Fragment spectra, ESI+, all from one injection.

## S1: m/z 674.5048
243.2317 [6] C15H31O2+ / 177.1121 [22] C8H17O4+ / 155.1795 [4] C11H23+ / 133.0859 [76] C6H13O3+ / 131.0703 [4] C6H11O3+ / 117.0912 [12] C6H13O2+ / 99.1173 [5] C7H15+ / 97.1017 [4] C7H13+ / 89.0602 [100] C4H9O2+ / 87.0446 [9] C4H7O2+ /
85.1017 [19] C6H13+ / 73.0655 [6] C4H9O+ / 71.0862 [14] C5H11+ / 57.0707 [9] C4H9+
Annotation: Tentatively CCCCCCCCCCCOCCOCCOCCOCCOCCOCCOCCOCCOCCOCCOCCO or a related isomer (C33H68O12, [M+NH4]+). Class: Organooxygen compounds. Confidence 0.61. Retention time: 48.6 min.
Possible structures for C33H68O12 [M+NH4]+ (probability): 61% CCCCCCCCCCCOCCOCCOCCOCCOCCOCCOCCOCCOCCOCCOCCO | 39% not listed

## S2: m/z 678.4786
537.4874 [20] C34H65O4+ / 366.1390 [40] / 365.1356 [100] / 335.2578 [3] / 291.2316 [21] C19H31O2+ / 247.2055 [10] C17H27O+ / 177.1120 [13] C8H17O4+ / 165.0909 [5] C10H13O2+ / 133.0859 [43] C6H13O3+ / 131.0703 [5] C6H11O3+ /
89.0602 [45] C4H9O2+ / 87.0446 [11] C4H7O2+ / 85.1017 [9] C6H13+ / 71.0862 [11] C5H11+
Annotation: C35H68NO11+; most likely C35H64O11 as [M+NH4]+. No structure assigned. Class: Phenol ethers. Confidence 0.91. Retention time: 49.4 min.
Possible structures for C35H64O11 [M+NH4]+ (probability): 48% CCCCCCCCCc1ccc(OCCOCCOCCOCCOCCOCCOCCOCCOCCOCCO)cc1 | 6% CC(C)CCCCCCc1ccc(OCCOCCOCCOCCOCCOCCOCCOCCOCCOCCO)cc1 | 5% CCCCCCCCCc1ccccc1OCCOCCOCCOCCOCCOCCOCCOCCOCCOCCO | 41% not listed

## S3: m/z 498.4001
327.2890 [48] / 327.2011 [15] C14H31O8+ / 243.2317 [8] C15H31O2+ / 239.1127 [9] C9H19O7+ / 185.1148 [7] / 177.1121 [26] C8H17O4+ / 171.0139 [17] C3H7O8+ / 133.0859 [87] C6H13O3+ / 117.0913 [8] C6H13O2+ / 89.0602 [100] C4H9O2+ /
87.0446 [7] C4H7O2+ / 85.1017 [21] C6H13+ / 71.0862 [15] C5H11+ / 57.0707 [10] C4H9+
Annotation: Tentatively CCCCCCCCCCCOCCOCCOCCOCCOCCOCCOCCO or a related isomer (C25H52O8, [M+NH4]+). Class: Organooxygen compounds. Confidence 0.52. Retention time: 49.3 min.
Possible structures for C25H52O8 [M+NH4]+ (probability): 52% CCCCCCCCCCCOCCOCCOCCOCCOCCOCCOCCO | 48% not listed

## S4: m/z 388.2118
370.3309 [14] / 347.0528 [25] / 301.0702 [15] / 288.0580 [12] / 287.0545 [39] / 222.0993 [22] / 221.0957 [13] / 163.0753 [100] C10H11O2+ / 147.0651 [25] C6H11O4+ / 129.0547 [18] C6H9O3+ /
106.0866 [18] C4H12NO2+ / 106.0501 [24] C3H8NO3+ / 105.0339 [24] C7H5O+ / 89.0602 [14]
Annotation: Tentative composition C22H30NO5+. Confidence 0.83. Retention time: 48.4 min.

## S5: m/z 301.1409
301.1411 [100] C16H22NaO4+ precursor / 287.0551 [9] / 283.2059 [5] / 265.2162 [4] / 251.2008 [3] / 245.0786 [7] C12H14NaO4+ (loss of C4H8) / 223.1118 [19] C16H15O+ (loss of H7NaO3) / 123.1171 [4] C9H15+ / 109.1016 [5] C8H13+ / 97.1016 [3] C7H13+ /
95.0861 [6] C7H11+ / 83.0862 [5] C6H11+ / 81.0705 [5] C6H9+ / 69.0707 [4] C5H9+
Annotation: Tentative composition C16H22NaO4+. Confidence 0.82. Retention time: 49.8 min.

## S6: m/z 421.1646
421.1646 [11] C25H25O6+ precursor / 403.1539 [5] C25H23O5+ (loss of H2O) / 335.1232 [4] / 334.1198 [100] C21H18O4+• / 333.1122 [4] / 319.0965 [6] C20H15O4+ / 317.1173 [3] / 279.0652 [15] C17H11O4+
Annotation: C25H25O6+; most likely C25H24O6 as [M+H]+. No structure assigned. Confidence 0.87. Retention time: 49.5 min.

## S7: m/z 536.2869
437.2183 [23] C24H29N4O4+ (loss of C5H9NO) / 346.2125 [11] C19H28N3O3+ / 338.1496 [15] C19H20N3O3+ / 316.1654 [9] C17H22N3O3+ / 290.1497 [34] C15H20N3O3+ / 247.1440 [100] C14H19N2O2+ / 219.1492 [61] C13H19N2O+ / 199.1441 [20] C10H19N2O2+ / 174.0550 [23] C10H8NO2+ / 171.1492 [13] C9H19N2O+ /
146.0600 [12] C9H8NO+ / 120.0810 [23] C8H10N+ / 117.1025 [14] C5H13N2O+ / 72.0815 [45] C4H10N+
Annotation: C29H38N5O5+; most likely C29H37N5O5 as [M+H]+. No structure assigned. Confidence 0.78. Retention time: 49.4 min.

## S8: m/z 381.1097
381.1101 [50] C20H22KO5+ precursor / 363.2888 [76] / 363.1227 [73] / 341.0937 [50] / 133.0860 [75] / 125.1325 [49] C9H17+ / 123.1171 [71] C9H15+ / 109.1015 [65] C8H13+ / 98.9845 [52] C2H4KO2+ / 89.0603 [100] /
83.0861 [50] C6H11+ / 71.0862 [57] C5H11+ / 69.0707 [92] C5H9+ / 57.0707 [59] C4H9+
Annotation: Tentative composition C20H22KO5+. Confidence 0.65. Retention time: 48.6 min.

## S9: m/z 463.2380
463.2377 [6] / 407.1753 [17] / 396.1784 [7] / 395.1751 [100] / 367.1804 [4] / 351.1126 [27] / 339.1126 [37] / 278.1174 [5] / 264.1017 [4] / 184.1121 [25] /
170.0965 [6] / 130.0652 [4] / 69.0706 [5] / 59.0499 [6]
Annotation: Precursor loses C4H8 to 407.1753. Candidate ion formulas, none certain: C31H31N2O2+, score 0.56. If right, neutral C31H30N2O2, [M+H]+. Assuming C31H31N2O2+: fragments: 407.1753 C27H23N2O2+, 395.1751 C26H23N2O2+, 367.1804 C25H23N2O+, 351.1126 C23H15N2O2+, 339.1126 C22H15N2O2+, 278.1174 C18H16NO2+, 264.1017 C17H14NO2+, 184.1121 C13H14N+, 170.0965 C12H12N+, 130.0652 C9H8N+, 69.0706 C5H9+, 59.0499 C3H7O+. Retention time: 49.6 min.

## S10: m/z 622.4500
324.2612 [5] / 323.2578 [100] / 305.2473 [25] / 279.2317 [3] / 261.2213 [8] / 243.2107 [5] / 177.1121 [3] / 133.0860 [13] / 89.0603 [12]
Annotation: Fragments with one fitting formula: 133.0860 C6H13O3+, 89.0603 C4H9O2+. Retention time: 48.8 min.

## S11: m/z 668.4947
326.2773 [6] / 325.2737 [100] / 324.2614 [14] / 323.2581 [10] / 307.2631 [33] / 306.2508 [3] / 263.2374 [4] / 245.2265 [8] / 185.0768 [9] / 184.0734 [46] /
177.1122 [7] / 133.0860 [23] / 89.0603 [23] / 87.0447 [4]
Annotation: Fragments with one fitting formula: 133.0860 C6H13O3+, 89.0603 C4H9O2+. Commonly read as 133.0860 (polyethylene glycol unit), 89.0603 (polyethylene glycol unit), though other structures fit. Retention time: 49.6 min.

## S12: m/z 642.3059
365.1356 [4] / 351.2643 [4] C20H35N2O3+ / 313.1797 [4] / 313.1431 [5] / 249.0909 [12] C17H13O2+ / 221.0960 [8] C16H13O+ / 205.0859 [28] / 149.0233 [67] / 91.0547 [100] C7H7+
Annotation: C34H45KN5O5+; most likely C34H45N5O5 as [M+K]+. No structure assigned. Another ion of the same compound would help confirm this. Confidence 0.72. Retention time: 49.3 min.

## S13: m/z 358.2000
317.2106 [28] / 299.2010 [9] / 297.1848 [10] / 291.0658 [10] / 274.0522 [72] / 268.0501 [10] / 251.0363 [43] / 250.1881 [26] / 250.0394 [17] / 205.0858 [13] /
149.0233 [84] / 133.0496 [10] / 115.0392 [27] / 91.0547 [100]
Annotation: Fragments with one fitting formula: 115.0392 C5H7O3+, 91.0547 C7H7+. Commonly read as 91.0547 (benzyl or tropylium), though other structures fit. Retention time: 49.3 min.

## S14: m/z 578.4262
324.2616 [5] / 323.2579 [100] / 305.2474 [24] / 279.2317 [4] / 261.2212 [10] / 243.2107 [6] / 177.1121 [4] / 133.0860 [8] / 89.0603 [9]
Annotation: Fragments with one fitting formula: 133.0860 C6H13O3+, 89.0603 C4H9O2+. Retention time: 49.4 min.

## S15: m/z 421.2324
421.2321 [100] C18H39NaO7P+ precursor / 403.1539 [4] / 385.1430 [4] / 375.1587 [2] / 365.1016 [2] / 361.1072 [2] / 345.1120 [3] / 321.1435 [31] C12H27NaO6P+ / 221.0549 [5] C6H15NaO5P+ / 219.0651 [2] /
203.0443 [4] C6H13NaO4P+ / 149.0233 [1] / 146.9817 [12] C2H5NaO4P+ / 71.0862 [1] C5H11+
Annotation: [M+Na]+ of C18H39O7P; best candidate, uncertain: Tri(butoxyethyl)phosphate, CCCCOCCOP(=O)(OCCOCCCC)OCCOCCCC. Class: Organic phosphoric acids and derivatives. Confidence 0.58. Retention time: 48.4 min.
Possible structures for C18H39O7P [M+Na]+ (probability): 66% Tri(butoxyethyl)phosphate, CCCCOCCOP(=O)(OCCOCCCC)OCCOCCCC | 34% not listed

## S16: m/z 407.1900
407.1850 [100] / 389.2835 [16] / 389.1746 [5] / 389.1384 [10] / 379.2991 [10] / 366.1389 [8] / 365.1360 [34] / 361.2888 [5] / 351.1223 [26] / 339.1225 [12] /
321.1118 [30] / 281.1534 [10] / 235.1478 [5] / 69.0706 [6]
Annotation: Fragments with one fitting formula: 69.0706 C5H9+. Retention time: 49.1 min.

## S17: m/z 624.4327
482.3585 [20] C26H48N3O5+ / 464.3478 [17] C26H46N3O4+ / 369.2745 [32] / 351.2639 [60] / 325.2736 [100] / 324.2610 [29] C13H34N5O4+ / 323.2582 [16] C20H35O3+ / 307.2629 [57] / 245.2263 [13] C18H29+ / 185.1283 [15] C9H17N2O2+ /
133.0859 [25] / 89.0602 [25] / 86.0970 [24] C5H12N+ / 72.0815 [43] C4H10N+
Annotation: Tentatively emericellamide F, CCCCCCCCC(C)C1CC(=O)NCC(=O)NC(C(C)C)C(=O)NC(CC(C)C)C(=O)NC(C)C(=O)NC(C)C(=O)O1 or a related isomer (C32H57N5O7, [M+H]+). Class: Peptidomimetics. Confidence 0.50. Retention time: 49.3 min.
Possible structures for C32H57N5O7 [M+H]+ (probability): 24% emericellamide F, CCCCCCCCC(C)C1CC(=O)NCC(=O)NC(C(C)C)C(=O)NC(CC(C)C)C(=O)NC(C)C(=O)NC(C)C(=O)O1 | 11% emericellamide E, CCCCCCCCCC1OC(=O)C(C)NC(=O)C(C)NC(=O)C(CC(C)C)NC(=O)C(C(C)C)NC(=O)CNC(=O)C1C | 65% not listed

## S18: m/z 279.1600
149.0233 [100] C8H5O3+ / 95.0860 [4] / 81.0705 [3] / 57.0707 [12] C4H9+
Annotation: Tentatively Dibutyl phthalate, CCCCOC(=O)c1ccccc1C(=O)OCCCC or a related isomer (C16H22O4, [M+H]+). Class: Benzene and substituted derivatives. Confidence 0.51. Retention time: 49.7 min.
Possible structures for C16H22O4 [M+H]+ (probability): 51% Dibutyl phthalate, CCCCOC(=O)c1ccccc1C(=O)OCCCC | 7% Diisobutyl phthalate, CC(C)COC(=O)c1ccccc1C(=O)OCC(C)C | 5% MEHP, CCCCC(CC)COC(=O)c1ccccc1C(=O)O | 37% not listed

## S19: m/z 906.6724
233.1745 [7] C12H25O4+ / 175.1329 [32] C9H19O3+ / 117.0912 [100] C6H13O2+ / 115.0756 [14] C6H11O2+ / 101.0965 [5] C6H13O+ / 99.0808 [6] C6H11O+ / 89.0602 [4] / 87.0446 [4] C4H7O2+
Annotation: [M+NH4]+ of C45H92O16, probably CC(O)COC(C)COC(C)COC(C)COC(C)COC(C)COC(C)COC(C)COC(C)COC(C)COC(C)COC(C)COC(C)COC(C)COC(C)CO. Class: Organooxygen compounds. Confidence 0.77. Retention time: 48.4 min.
Possible structures for C45H92O16 [M+NH4]+ (probability): 77% CC(O)COC(C)COC(C)COC(C)COC(C)COC(C)COC(C)COC(C)COC(C)COC(C)COC(C)COC(C)COC(C)COC(C)COC(C)CO | 23% not listed

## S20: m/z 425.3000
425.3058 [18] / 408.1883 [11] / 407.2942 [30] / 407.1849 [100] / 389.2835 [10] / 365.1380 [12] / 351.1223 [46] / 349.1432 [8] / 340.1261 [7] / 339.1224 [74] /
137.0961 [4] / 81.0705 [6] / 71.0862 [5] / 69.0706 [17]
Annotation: Fragments with one fitting formula: 81.0705 C6H9+, 69.0706 C5H9+. Retention time: 48.9 min.

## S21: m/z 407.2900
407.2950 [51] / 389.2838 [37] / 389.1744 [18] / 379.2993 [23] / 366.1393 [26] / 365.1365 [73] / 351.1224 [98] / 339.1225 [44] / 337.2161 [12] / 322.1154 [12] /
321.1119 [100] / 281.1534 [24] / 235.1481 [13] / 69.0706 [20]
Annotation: Fragments with one fitting formula: 69.0706 C5H9+. Retention time: 49.0 min.

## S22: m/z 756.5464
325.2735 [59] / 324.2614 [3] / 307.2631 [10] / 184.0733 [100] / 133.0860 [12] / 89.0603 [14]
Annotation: Fragments with one fitting formula: 133.0860 C6H13O3+, 89.0603 C4H9O2+. Retention time: 49.7 min.

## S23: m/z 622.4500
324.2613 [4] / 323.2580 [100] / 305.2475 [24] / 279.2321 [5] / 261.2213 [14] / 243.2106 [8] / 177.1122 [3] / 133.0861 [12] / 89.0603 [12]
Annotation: Fragments with one fitting formula: 133.0861 C6H13O3+, 89.0603 C4H9O2+. Retention time: 49.7 min.

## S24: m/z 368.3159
368.3159 [18] C22H42NO3+ precursor / 350.3053 [3] / 307.2631 [10] C20H35O2+ (loss of C2H7NO) / 106.0866 [100] C4H12NO2+ / 88.0763 [42] C4H10NO+
Annotation: Probably FA 18:2 amide of diethanolamine, C22H41NO3, as [M+H]+. Confidence 0.70. Retention time: 49.9 min.

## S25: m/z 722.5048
335.2582 [6] C21H35O3+ / 291.2317 [49] C19H31O2+ / 273.2211 [7] C19H29O+ / 247.2055 [25] C17H27O+ / 177.1121 [27] C8H17O4+ / 175.0964 [6] C8H15O4+ / 165.0910 [12] C10H13O2+ / 147.0803 [6] C10H11O+ / 133.0860 [97] C6H13O3+ / 131.0704 [12] C6H11O3+ /
89.0602 [100] C4H9O2+ / 87.0446 [26] C4H7O2+ / 85.1018 [17] C6H13+ / 71.0863 [23] C5H11+
Annotation: Tentatively CCCCCCCCCc1ccc(OCCOCCOCCOCCOCCOCCOCCOCCOCCOCCOCCO)cc1 or a related isomer (C37H68O12, [M+NH4]+). Class: Phenol ethers. Confidence 0.52. Retention time: 49.5 min.
Possible structures for C37H68O12 [M+NH4]+ (probability): 37% CCCCCCCCCc1ccc(OCCOCCOCCOCCOCCOCCOCCOCCOCCOCCOCCO)cc1 | 11% CCCCCCC(C)(C)c1ccc(OCCOCCOCCOCCOCCOCCOCCOCCOCCOCCOCCO)cc1 | 6% CCC(C)CCC(CC)c1ccc(OCCOCCOCCOCCOCCOCCOCCOCCOCCOCCOCCO)cc1 | 46% not listed

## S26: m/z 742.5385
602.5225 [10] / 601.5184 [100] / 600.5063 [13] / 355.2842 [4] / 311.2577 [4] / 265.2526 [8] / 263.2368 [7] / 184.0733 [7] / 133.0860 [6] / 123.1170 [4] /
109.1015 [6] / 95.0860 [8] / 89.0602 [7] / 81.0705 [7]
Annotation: Ion formula C41H77NO8P+; adduct and structure open. Retention time: 49.5 min.

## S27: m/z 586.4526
287.2579 [4] C17H35O3+ / 243.2318 [7] C15H31O2+ / 221.1383 [4] C10H21O5+ / 177.1121 [27] C8H17O4+ / 155.1795 [4] C11H23+ / 133.0860 [79] C6H13O3+ / 117.0913 [10] C6H13O2+ / 97.1017 [4] C7H13+ / 89.0602 [100] C4H9O2+ / 87.0446 [6] C4H7O2+ /
85.1018 [20] C6H13+ / 73.0655 [6] C4H9O+ / 71.0863 [15] C5H11+ / 57.0707 [9] C4H9+
Annotation: Tentatively CCCCCCCCCCCOCCOCCOCCOCCOCCOCCOCCOCCOCCO or a related isomer (C29H60O10, [M+NH4]+). Class: Organooxygen compounds. Confidence 0.62. Retention time: 48.7 min.
Possible structures for C29H60O10 [M+NH4]+ (probability): 62% CCCCCCCCCCCOCCOCCOCCOCCOCCOCCOCCOCCOCCO | 38% not listed

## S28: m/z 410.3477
393.3210 [25] C21H45O6+ (loss of NH3) / 391.2996 [9] / 243.2317 [8] / 243.1744 [14] / 239.1489 [45] C10H23O6+ / 195.1231 [6] C8H19O5+ / 177.1122 [19] / 151.0966 [9] C6H15O4+ / 133.0860 [86] / 89.0603 [100] /
85.1018 [20] C6H13+ / 71.0863 [18] C5H11+ / 69.0706 [7] C5H9+ / 57.0707 [11] C4H9+
Annotation: Tentatively 2-[2-[2-[2-(2-undecoxyethoxy)ethoxy]ethoxy]ethoxy]ethanol, CCCCCCCCCCCOCCOCCOCCOCCOCCO or a related isomer (C21H44O6, [M+NH4]+). Class: Organooxygen compounds. Confidence 0.63. Retention time: 49.8 min.
Possible structures for C21H44O6 [M+NH4]+ (probability): 63% 2-[2-[2-[2-(2-undecoxyethoxy)ethoxy]ethoxy]ethoxy]ethanol, CCCCCCCCCCCOCCOCCOCCOCCOCCO | 5% CC(C)CCCCCCCCOCCOCCOCCOCCOCCO | 32% not listed

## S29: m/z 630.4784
243.2317 [7] C15H31O2+ / 221.1384 [4] C10H21O5+ / 177.1121 [24] C8H17O4+ / 155.1794 [5] C11H23+ / 133.0860 [74] C6H13O3+ / 117.0912 [9] C6H13O2+ / 99.1173 [4] C7H15+ / 97.1016 [4] C7H13+ / 89.0602 [100] C4H9O2+ / 87.0446 [8] C4H7O2+ /
85.1018 [21] C6H13+ / 73.0655 [7] C4H9O+ / 71.0862 [15] C5H11+ / 57.0707 [10] C4H9+
Annotation: Tentatively CCCCCCCCCCCOCCOCCOCCOCCOCCOCCOCCOCCOCCOCCO or a related isomer (C31H64O11, [M+NH4]+). Class: Organooxygen compounds. Confidence 0.60. Retention time: 48.5 min.
Possible structures for C31H64O11 [M+NH4]+ (probability): 60% CCCCCCCCCCCOCCOCCOCCOCCOCCOCCOCCOCCOCCOCCO | 40% not listed

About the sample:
Organism: Aspergillus nidulans
MS platform: Q Exactive
Preparation in this study: Organic solvent extracts of fungal cultures analysed by LC-MS/MS on a Q Exactive.
Extract: organic solvent extract
Genotype: wild type
Strain: FGSC A4
Data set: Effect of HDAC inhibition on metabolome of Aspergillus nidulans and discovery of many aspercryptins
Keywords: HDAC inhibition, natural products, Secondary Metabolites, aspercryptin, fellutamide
